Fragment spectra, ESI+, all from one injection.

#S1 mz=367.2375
50.040, 0.029 | 57.034, 0.036 | 59.050, 0.061 (C3H7O+) | 67.055, 0.036 | 69.070, 0.040 | 74.024, 0.031 | 75.935, 0.035 | 93.070, 0.049 (C7H9+) | 107.086, 0.061 (C8H11+) | 109.101, 0.035 | 118.065, 0.046 (C8H8N+) | 121.101, 0.128 (C9H13+) | 123.117, 0.046 (C9H15+) | 130.065, 0.055 (C9H8N+) | 135.117, 0.033 | 136.112, 0.076 (C9H14N+) | 144.081, 0.236 (C10H10N+) | 146.060, 0.420 (C9H8NO+) | 150.127, 0.085 (C10H16N+) | 151.134, 0.042 | 163.148, 0.217 (C12H19+) | 164.143, 0.077 (C11H18N+) | 165.163, 0.068 | 170.060, 0.036 | 174.128, 0.053 (C12H16N+) | 178.159, 0.043 (C12H20N+) | 179.166, 0.119 | 180.175, 1.000 (C12H22N+) | 188.071, 0.606 (C11H10NO2+) | 224.201, 0.053 (C14H26NO+) | 236.164, 0.072 | 238.180, 0.174 (C14H24NO2+) | 271.062, 0.062 | 349.144, 0.032 | 367.242, 0.330 (precursor)
Assignment: C23H31N2O2+; most likely C23H30N2O2 as [M+H]+. No structure assigned. Observed at 3.7 min.

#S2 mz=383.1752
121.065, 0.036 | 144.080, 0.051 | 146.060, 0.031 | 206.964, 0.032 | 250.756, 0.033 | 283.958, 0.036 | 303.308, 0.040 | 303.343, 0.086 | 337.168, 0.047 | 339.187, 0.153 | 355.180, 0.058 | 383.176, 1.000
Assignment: C25H23N2O2+; most likely C25H22N2O2 as [M+H]+. No structure assigned. Observed at 3.6 min.

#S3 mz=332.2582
57.034, 0.006 | 59.050, 0.007 | 83.062, 0.007 | 120.081, 0.005 | 136.062, 0.020 | 148.112, 0.020 (C10H14N+) | 149.120, 0.018 | 150.078, 0.009 | 152.056, 0.010 | 162.127, 0.021 (C11H16N+) | 163.136, 0.007 | 164.057, 0.017 | 174.128, 0.013 | 175.135, 0.008 | 176.143, 0.022 (C12H18N+) | 188.143, 0.021 | 189.151, 0.009 | 190.160, 0.012 | 206.104, 0.131 | 211.867, 0.006 | 217.974, 0.030 | 232.206, 0.406 (C16H26N+) | 246.222, 0.017 (C17H28N+) | 303.339, 0.009 | 332.258, 1.000 (precursor)
Assignment: Best ion formula, uncertain: C21H34NO2+. Observed at 3.7 min.

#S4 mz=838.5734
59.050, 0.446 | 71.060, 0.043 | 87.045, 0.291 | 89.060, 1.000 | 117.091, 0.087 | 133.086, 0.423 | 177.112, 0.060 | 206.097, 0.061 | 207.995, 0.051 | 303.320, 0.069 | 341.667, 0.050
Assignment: Fragments with one fitting formula: 117.091 C6H13O2+, 89.060 C4H9O2+, 87.045 C4H7O2+, 59.050 C3H7O+. Possible markers: 89.060 (polyethylene glycol unit). No formula scored well. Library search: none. Observed at 3.5 min.

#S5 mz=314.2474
55.055, 0.028 (C4H7+) | 61.028, 0.009 | 69.070, 0.102 (C5H9+) | 72.082, 0.020 (C4H10N+) | 83.086, 0.028 (C6H11+) | 91.055, 0.053 (C7H7+) | 97.102, 0.059 (C7H13+) | 100.076, 0.017 | 105.070, 0.104 (C8H9+) | 117.070, 0.164 (C9H9+) | 119.050, 0.010 | 121.064, 0.013 | 138.127, 0.009 | 162.092, 0.011 | 180.174, 0.028 | 194.155, 0.013 | 202.123, 0.018 | 216.103, 0.013 | 216.138, 0.466 (C14H18NO+) | 219.072, 0.038 | 258.185, 0.011 | 268.263, 0.060 | 303.341, 0.013 | 314.247, 1.000 (precursor)
Assignment: Best ion formula, uncertain: C21H32NO+. Observed at 3.9 min.
Ranked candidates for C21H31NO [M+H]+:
Cogazocine, CCC12CCN(CC3CCC3)C(Cc3ccc(O)cc31)C2(C)C: 17%
other: 83%

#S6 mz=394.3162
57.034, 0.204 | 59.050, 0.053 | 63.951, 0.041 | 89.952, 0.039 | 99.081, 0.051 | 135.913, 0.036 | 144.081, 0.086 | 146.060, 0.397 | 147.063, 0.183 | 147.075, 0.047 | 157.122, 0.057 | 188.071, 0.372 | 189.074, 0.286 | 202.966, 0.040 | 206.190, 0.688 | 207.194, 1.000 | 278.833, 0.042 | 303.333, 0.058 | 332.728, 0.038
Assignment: Fragments with one fitting formula: 157.122 C9H17O2+, 146.060 C9H8NO+, 99.081 C6H11O+, 57.034 C3H5O+. No formula scored well. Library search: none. Observed at 3.7 min.

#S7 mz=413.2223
103.054, 0.017 | 107.049, 0.022 | 118.065, 0.031 | 123.001, 0.016 | 132.930, 0.015 | 140.106, 0.017 | 140.144, 0.022 | 144.081, 0.050 (C10H10N+) | 146.060, 0.307 (C9H8NO+) | 170.060, 0.030 | 174.053, 0.017 | 188.071, 0.330 (C11H10NO2+) | 194.154, 0.021 | 199.087, 0.019 | 217.160, 0.084 (C15H21O+) | 226.133, 0.027 | 226.159, 1.000 (C16H20N+) | 226.185, 0.026 | 228.175, 0.105 (C16H22N+) | 241.136, 0.016 | 265.169, 0.061 | 284.163, 0.030 | 303.321, 0.026 | 318.320, 0.016 | 413.221, 0.284 (precursor)
Assignment: Best ion formula, uncertain: C27H29N2O2+. Observed at 3.7 min.
Ranked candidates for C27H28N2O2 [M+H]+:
O=C(O)C(Cc1c[nH]c2ccccc12)NCCCC(c1ccccc1)c1ccccc1 (in silico): 16%
other: 84%

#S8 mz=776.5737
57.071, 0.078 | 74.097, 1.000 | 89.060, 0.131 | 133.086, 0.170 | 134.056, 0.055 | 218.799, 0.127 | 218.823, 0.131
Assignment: Fragments with one fitting formula: 133.086 C6H13O3+, 89.060 C4H9O2+, 74.097 C4H12N+. Possible markers: 133.086 (polyethylene glycol unit). No formula scored well. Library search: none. Observed at 3.6 min.

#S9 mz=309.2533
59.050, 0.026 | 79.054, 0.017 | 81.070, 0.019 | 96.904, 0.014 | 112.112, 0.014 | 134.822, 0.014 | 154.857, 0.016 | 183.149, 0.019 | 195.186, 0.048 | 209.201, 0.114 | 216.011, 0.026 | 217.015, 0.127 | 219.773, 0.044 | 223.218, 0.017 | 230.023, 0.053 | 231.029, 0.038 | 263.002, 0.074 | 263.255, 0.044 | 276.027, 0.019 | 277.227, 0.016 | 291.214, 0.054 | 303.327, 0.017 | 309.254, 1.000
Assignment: Losses from the precursor: CH4O to 277.227. Fragments with one fitting formula: 81.070 C6H9+, 79.054 C6H7+, 59.050 C3H7O+. No formula scored well. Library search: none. Observed at 3.5 min.

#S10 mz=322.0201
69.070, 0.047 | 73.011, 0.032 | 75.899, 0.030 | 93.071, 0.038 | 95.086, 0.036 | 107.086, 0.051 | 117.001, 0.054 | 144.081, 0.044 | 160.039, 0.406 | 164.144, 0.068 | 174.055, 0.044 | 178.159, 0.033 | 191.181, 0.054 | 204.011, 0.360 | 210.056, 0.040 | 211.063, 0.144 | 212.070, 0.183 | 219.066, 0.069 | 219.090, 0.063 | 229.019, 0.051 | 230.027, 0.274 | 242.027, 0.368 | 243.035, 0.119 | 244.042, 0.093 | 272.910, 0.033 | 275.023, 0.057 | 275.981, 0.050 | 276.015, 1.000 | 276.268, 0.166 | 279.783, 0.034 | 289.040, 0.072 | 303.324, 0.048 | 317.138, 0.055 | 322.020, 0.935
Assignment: Losses from the precursor: CH2O2 to 276.015. Fragments with one fitting formula: 107.086 C8H11+. No formula scored well. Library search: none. Observed at 3.5 min.

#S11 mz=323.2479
62.061, 0.010 | 69.070, 0.011 | 138.127, 0.011 | 144.081, 1.000 (C10H10N+) | 150.128, 0.036 | 180.175, 0.521 (C12H22N+) | 197.165, 0.022 | 209.201, 0.067 (C13H25N2+) | 223.217, 0.019 | 277.272, 0.016 | 303.332, 0.017
Assignment: Best ion formula, uncertain: C22H31N2+. Observed at 3.8 min.

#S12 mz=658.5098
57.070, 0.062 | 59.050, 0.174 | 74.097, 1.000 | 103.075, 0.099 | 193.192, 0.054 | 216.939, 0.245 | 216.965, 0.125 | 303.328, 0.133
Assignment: Fragments with one fitting formula: 103.075 C5H11O2+, 74.097 C4H12N+, 59.050 C3H7O+, 57.070 C4H9+. No formula scored well. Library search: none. Observed at 3.8 min.

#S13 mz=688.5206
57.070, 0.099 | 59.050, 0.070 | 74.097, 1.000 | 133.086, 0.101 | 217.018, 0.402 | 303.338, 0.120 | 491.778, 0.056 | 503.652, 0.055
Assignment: Fragments with one fitting formula: 133.086 C6H13O3+, 74.097 C4H12N+, 59.050 C3H7O+, 57.070 C4H9+. No formula scored well. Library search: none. Observed at 3.5 min.

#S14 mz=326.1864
79.055, 0.036 | 91.055, 0.022 | 93.070, 0.025 | 103.055, 0.157 (C8H7+) | 105.070, 0.035 | 107.049, 0.135 (C7H7O+) | 121.065, 0.347 (C8H9O+) | 130.065, 0.017 | 131.049, 0.108 (C9H7O+) | 135.092, 1.000 (C8H11N2+) | 136.099, 0.132 (C8H12N2+•) | 144.081, 0.019 | 156.081, 0.048 (C11H10N+) | 157.089, 0.019 | 158.097, 0.051 (C11H12N+) | 161.107, 0.042 (C10H13N2+) | 163.123, 0.016 | 168.081, 0.025 | 175.123, 0.106 (C11H15N2+) | 176.131, 0.137 (C11H16N2+•) | 177.138, 0.016 | 178.146, 0.132 | 178.159, 0.359 (C12H20N+) | 179.154, 0.301 (C11H19N2+) | 185.071, 0.076 (C11H9N2O+) | 196.076, 0.095 (C13H10NO+) | 206.190, 0.223 | 212.143, 0.016 | 213.066, 0.068 (C12H9N2O2+) | 235.157, 0.023 | 250.098, 0.022 | 252.113, 0.094 | 265.121, 0.016 | 266.129, 0.023 | 280.144, 0.023 | 308.175, 0.359
Assignment: C19H24N3O2+; most likely C19H23N3O2 as [M+H]+. No structure assigned. Observed at 3.6 min.

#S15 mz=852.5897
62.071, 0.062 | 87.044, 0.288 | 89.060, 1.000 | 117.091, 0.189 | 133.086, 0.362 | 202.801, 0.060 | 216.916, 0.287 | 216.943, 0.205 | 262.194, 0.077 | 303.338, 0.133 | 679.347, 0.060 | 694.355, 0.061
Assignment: Fragments with one fitting formula: 133.086 C6H13O3+, 117.091 C6H13O2+, 89.060 C4H9O2+, 87.044 C4H7O2+. Possible markers: 133.086 (polyethylene glycol unit), 89.060 (polyethylene glycol unit). No formula scored well. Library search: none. Observed at 3.6 min.

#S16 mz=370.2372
79.055, 0.018 (C6H7+) | 103.055, 0.104 (C8H7+) | 105.070, 0.021 (C8H9+) | 107.049, 0.081 (C7H7O+) | 121.065, 0.013 (C8H9O+) | 129.933, 0.010 | 131.050, 0.077 (C9H7O+) | 149.060, 0.015 (C9H9O2+) | 190.159, 0.123 (C13H20N+) | 206.154, 0.010 (C13H20NO+) | 206.191, 0.020 (C14H24N+) | 222.185, 0.189 (C14H24NO+) | 222.208, 0.019 | 229.076, 0.027 | 230.079, 0.027 | 240.174, 0.013 (C17H22N+) | 240.773, 0.011 | 247.275, 0.011 | 248.089, 0.015 | 252.098, 0.012 | 264.171, 0.014 | 269.106, 0.025 | 270.110, 0.060 | 287.116, 0.012 | 297.173, 0.024 (C19H23NO2+•) | 298.217, 0.017 (C20H28NO+) | 299.153, 0.011 | 303.325, 0.017 | 310.181, 0.011 (C20H24NO2+) | 312.160, 0.017 (C19H22NO3+) | 328.083, 0.012 | 334.177, 0.056 | 352.186, 0.079 | 370.239, 1.000 (precursor)
Assignment: Best ion formula, uncertain: C23H32NO3+. Observed at 3.4 min.

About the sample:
Organism: Staphylococcus
MS platform: Q Exactive HF
Preparation in this study: Butanol extraction of culture supernatant; LC-MS/MS on Q Exactive HF.
Sample: medium: BM
Project: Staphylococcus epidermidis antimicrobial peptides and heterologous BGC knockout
Tags: Antimicrobial Peptides, Non-targeted Metabolomics
